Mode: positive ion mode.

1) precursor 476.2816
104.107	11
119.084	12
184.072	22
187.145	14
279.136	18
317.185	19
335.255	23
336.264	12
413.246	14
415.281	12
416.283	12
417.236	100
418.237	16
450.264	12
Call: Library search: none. No confident formula. Small ions: 104.107 C5H14NO+. tR 8.1 min.

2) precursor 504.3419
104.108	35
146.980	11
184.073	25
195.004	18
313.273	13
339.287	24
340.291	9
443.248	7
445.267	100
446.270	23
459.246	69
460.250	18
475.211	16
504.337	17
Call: Tentatively the lipid LPC O-16:0 (C24H52NO6P, [M+Na]+). A better scan would help confirm this. tR 8.8 min.

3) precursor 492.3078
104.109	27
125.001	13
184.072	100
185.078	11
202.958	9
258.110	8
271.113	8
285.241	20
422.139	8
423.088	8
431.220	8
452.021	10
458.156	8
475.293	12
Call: Fragments: 285.241 C17H33O3+, 258.110 C8H21NO6P+, 184.072 C5H15NO4P+. Tentatively the lipid LPC 16:2 (C24H46NO7P, [M+H]+). tR 7.8 min.

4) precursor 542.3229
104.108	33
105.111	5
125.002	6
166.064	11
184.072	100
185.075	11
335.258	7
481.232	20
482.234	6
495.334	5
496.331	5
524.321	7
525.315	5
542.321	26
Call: Main product ions: 184.072 C5H15NO4P+, 104.108 C5H14NO+. Tentatively the lipid LPC 20:5 (C28H48NO7P, [M+H]+). tR 8.2 min.

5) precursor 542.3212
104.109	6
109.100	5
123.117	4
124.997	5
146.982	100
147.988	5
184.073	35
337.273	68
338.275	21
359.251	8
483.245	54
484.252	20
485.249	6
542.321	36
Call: Fragments: 483.245 C23H41NaO7P+, 146.982 C2H5NaO4P+, 109.100 C8H13+. Likely formula C26H50NO7P ([M+Na]+, ion C26H50NNaO7P+). Class: Glycerophospholipids. tR 8.4 min.

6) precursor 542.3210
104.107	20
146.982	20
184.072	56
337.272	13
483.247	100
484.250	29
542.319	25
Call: Main product ions: 483.247 C23H41NaO7P+, 146.982 C2H5NaO4P+, 104.107 C5H14NO+. Probably LPC 18:2, C26H50NO7P, as [M+Na]+. tR 8.4 min.

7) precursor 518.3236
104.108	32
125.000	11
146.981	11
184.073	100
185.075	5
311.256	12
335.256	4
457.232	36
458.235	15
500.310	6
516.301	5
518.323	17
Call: Fragment formulas: 311.256 C19H35O3+, 184.073 C5H15NO4P+, 104.108 C5H14NO+. Probably LPC 18:3, C26H48NO7P, as [M+H]+. tR 8.1 min.

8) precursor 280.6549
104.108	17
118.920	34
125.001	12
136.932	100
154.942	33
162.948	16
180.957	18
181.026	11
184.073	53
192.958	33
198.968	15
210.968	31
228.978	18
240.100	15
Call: Reads as inorganic or metal-containing ion. tR 8.8 min.

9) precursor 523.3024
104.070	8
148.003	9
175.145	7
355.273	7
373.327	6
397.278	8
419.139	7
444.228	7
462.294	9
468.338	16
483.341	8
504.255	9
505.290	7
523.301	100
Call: Ion formula C30H44NaO6+; adduct and structure open. This ion alone may not settle the call. tR 7.4 min.

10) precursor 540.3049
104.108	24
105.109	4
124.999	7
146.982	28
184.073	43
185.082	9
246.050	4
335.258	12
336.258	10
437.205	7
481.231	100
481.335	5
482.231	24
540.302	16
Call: Assigned ions: 481.231 C23H39NaO7P+, 146.982 C2H5NaO4P+. Probably LPC 18:3, C26H48NO7P, as [M+Na]+. tR 8.1 min.

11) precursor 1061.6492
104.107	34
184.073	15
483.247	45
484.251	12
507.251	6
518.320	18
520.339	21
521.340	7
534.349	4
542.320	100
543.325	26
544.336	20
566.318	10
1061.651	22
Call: Tentative composition C52H100N2NaO14P2+. Some main peaks are unassigned, so the spectrum may be mixed. tR 8.5 min.

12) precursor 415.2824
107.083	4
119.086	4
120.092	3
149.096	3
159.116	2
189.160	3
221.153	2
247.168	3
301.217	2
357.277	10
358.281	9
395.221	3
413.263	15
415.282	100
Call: Fragments: 301.217 C20H29O2+, 159.116 C12H15+, 149.096 C10H13O+, 119.086 C9H11+. Tentative composition C24H40NaO4+. tR 7.9 min.

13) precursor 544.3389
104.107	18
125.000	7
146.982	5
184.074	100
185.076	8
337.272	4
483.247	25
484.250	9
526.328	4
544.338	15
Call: Fragments: 184.074 C5H15NO4P+, 104.107 C5H14NO+. Probably LPC 20:4, C28H50NO7P, as [M+H]+. tR 8.5 min.

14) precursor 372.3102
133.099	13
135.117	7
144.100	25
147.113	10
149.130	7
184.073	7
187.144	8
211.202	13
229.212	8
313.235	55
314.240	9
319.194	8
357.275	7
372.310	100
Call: Main product ions: 313.235 C18H33O4+, 135.117 C10H15+. Ion formula C21H42NO4+; adduct and structure open. tR 8.4 min.

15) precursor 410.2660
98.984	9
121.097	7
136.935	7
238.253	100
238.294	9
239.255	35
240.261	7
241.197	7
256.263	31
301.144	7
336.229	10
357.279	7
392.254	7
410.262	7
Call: Peaks explained: 336.229 C16H35NO4P+, 256.263 C16H34NO+, 238.253 C16H32N+, 98.984 H4O4P+. Tentative composition C19H41NO6P+. tR 8.1 min.

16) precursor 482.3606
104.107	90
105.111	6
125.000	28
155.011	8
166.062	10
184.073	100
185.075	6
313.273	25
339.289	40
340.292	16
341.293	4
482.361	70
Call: Main product ions: 339.289 C21H39O3+, 184.073 C5H15NO4P+, 125.000 C2H6O4P+, 104.107 C5H14NO+. Probably LPC O-16:0, C24H52NO6P, as [M+H]+. tR 8.8 min.

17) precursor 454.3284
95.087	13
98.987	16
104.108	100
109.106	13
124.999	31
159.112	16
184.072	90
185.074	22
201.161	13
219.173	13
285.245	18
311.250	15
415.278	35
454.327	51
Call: Assigned ions: 184.072 C5H15NO4P+, 124.999 C2H6O4P+, 104.108 C5H14NO+. Tentatively the lipid LPC O-14:0 (C22H48NO6P, [M+H]+). tR 8.1 min.

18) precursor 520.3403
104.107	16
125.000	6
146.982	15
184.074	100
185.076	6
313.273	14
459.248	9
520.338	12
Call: Peaks explained: 184.074 C5H15NO4P+, 104.107 C5H14NO+. Tentatively the lipid LPC 18:2 (C26H50NO7P, [M+H]+). tR 8.5 min.

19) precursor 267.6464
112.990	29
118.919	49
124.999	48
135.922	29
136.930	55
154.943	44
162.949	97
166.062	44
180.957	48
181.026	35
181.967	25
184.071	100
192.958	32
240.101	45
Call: Reads as inorganic or metal-containing ion. A better scan would help confirm this. tR 8.6 min.

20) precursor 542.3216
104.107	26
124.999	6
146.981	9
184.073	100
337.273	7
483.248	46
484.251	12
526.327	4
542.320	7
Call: Assigned ions: 483.248 C23H41NaO7P+, 146.981 C2H5NaO4P+, 104.107 C5H14NO+. Tentative composition C26H50NNaO7P+. Class: Glycerophospholipids. tR 8.5 min.

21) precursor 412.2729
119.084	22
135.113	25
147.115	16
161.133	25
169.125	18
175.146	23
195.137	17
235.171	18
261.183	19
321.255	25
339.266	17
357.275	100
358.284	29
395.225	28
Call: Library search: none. No confident formula. Small ions: 161.133 C12H17+. tR 8.0 min.

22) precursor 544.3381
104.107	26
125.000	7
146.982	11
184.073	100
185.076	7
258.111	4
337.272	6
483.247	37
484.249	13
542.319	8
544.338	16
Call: Assigned ions: 184.073 C5H15NO4P+, 125.000 C2H6O4P+, 104.107 C5H14NO+. Probably LPC 20:4, C28H50NO7P, as [M+H]+. tR 8.6 min.

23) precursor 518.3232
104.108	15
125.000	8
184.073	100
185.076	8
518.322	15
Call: Fragments: 184.073 C5H15NO4P+, 104.108 C5H14NO+. Likely formula C26H48NO7P ([M+H]+, ion C26H49NO7P+). Class: Glycerophospholipids. tR 8.1 min.

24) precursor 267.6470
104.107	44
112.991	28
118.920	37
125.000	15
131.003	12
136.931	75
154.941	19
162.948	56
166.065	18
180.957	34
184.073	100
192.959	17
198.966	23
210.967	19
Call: Reads as inorganic or metal-containing ion. A better scan would help confirm this. tR 8.7 min.

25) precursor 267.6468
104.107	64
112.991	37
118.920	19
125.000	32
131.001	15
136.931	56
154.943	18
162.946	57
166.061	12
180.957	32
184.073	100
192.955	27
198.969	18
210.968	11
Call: Reads as inorganic or metal-containing ion. A better scan would help confirm this. tR 8.7 min.

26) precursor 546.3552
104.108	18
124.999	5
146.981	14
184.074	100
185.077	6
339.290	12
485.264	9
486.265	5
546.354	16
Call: Assigned ions: 339.290 C21H39O3+, 184.074 C5H15NO4P+, 104.108 C5H14NO+. Probably LPC 20:3, C28H52NO7P, as [M+H]+. tR 8.8 min.

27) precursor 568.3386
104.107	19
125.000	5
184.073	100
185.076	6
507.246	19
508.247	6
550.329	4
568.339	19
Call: Peaks explained: 550.329 C30H49NO6P+, 184.073 C5H15NO4P+, 125.000 C2H6O4P+, 104.107 C5H14NO+. Probably LPC 22:6, C30H50NO7P, as [M+H]+. tR 8.5 min.

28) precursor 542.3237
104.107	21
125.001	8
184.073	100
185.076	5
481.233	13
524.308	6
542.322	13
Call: Assigned ions: 184.073 C5H15NO4P+, 125.001 C2H6O4P+, 104.107 C5H14NO+. Probably LPC 20:5, C28H48NO7P, as [M+H]+. tR 8.1 min.

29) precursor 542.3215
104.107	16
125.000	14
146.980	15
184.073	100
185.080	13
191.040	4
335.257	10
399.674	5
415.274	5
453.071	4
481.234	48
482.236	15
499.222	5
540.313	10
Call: Fragment formulas: 335.257 C21H35O3+, 185.080 C9H13O4+, 184.073 C5H15NO4P+, 125.000 C2H6O4P+, 104.107 C5H14NO+. Tentatively the lipid LPC 20:5 (C28H48NO7P, [M+H]+). tR 8.0 min.

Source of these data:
MS platform: maXis
Preparation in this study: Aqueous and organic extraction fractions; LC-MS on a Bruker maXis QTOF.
Run type: pooled QC
Title: Mouse dataset
Keywords: Mouse
